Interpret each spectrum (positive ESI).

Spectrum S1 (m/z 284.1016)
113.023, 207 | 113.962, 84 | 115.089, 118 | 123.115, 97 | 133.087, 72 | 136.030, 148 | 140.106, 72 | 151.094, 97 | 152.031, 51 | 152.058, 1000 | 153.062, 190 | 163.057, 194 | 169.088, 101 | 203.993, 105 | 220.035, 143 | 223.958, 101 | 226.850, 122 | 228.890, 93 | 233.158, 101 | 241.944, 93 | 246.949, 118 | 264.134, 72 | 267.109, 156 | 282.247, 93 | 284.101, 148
Mass differences fit C5H8O4 to 152.058. RT 36 s.

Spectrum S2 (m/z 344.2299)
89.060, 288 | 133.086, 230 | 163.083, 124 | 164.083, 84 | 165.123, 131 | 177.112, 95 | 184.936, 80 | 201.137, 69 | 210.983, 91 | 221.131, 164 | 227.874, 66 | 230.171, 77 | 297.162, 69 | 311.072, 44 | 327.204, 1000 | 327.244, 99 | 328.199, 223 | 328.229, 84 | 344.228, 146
Ion formula C14H34NO8+; adduct and structure open. This scan alone may not settle the call. RT 99 s.

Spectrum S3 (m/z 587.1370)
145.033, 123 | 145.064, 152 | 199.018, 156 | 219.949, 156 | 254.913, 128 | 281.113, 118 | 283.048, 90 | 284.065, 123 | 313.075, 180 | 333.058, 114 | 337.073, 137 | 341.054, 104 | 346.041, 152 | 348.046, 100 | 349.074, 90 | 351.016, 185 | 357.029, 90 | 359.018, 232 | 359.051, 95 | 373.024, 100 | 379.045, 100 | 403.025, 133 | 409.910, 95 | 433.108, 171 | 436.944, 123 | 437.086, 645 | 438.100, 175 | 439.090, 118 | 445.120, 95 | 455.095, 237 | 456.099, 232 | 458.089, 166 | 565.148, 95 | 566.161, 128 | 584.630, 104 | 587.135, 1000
Tentative composition C26H28NaO14+. (p = 0.86). RT 136 s.
Annotated peaks: 587.135 = C26H28NaO14+ (precursor) | 379.045 = C11H16NaO13+ | 359.051 = C19H12NaO6+ | 359.018 = C11H12NaO12+ | 281.113 = C16H18NaO3+ | 145.064 = C10H9O+

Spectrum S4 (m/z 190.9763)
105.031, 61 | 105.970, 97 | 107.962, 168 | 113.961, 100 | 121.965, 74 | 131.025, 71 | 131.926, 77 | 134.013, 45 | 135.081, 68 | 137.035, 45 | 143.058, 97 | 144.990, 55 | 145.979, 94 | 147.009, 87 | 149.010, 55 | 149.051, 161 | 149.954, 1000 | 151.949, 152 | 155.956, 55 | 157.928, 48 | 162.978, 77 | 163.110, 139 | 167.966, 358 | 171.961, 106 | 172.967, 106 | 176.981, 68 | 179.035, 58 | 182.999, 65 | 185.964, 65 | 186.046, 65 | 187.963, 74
Reads as inorganic or metal-containing ion. This scan alone may not settle the call. (p = 0.75). RT 373 s.

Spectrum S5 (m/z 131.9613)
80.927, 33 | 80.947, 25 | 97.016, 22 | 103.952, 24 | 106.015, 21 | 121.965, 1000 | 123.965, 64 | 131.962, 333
Reads as inorganic or metal-containing ion. (p = 0.80). RT 595 s.

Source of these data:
Species: Citrus sinensis
MS platform: maXis 4G
Study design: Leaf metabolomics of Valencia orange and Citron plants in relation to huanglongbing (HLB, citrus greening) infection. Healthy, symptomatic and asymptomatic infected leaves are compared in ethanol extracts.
Extract: ethanol
Strain: Valencia orange
Material: leaf
Study: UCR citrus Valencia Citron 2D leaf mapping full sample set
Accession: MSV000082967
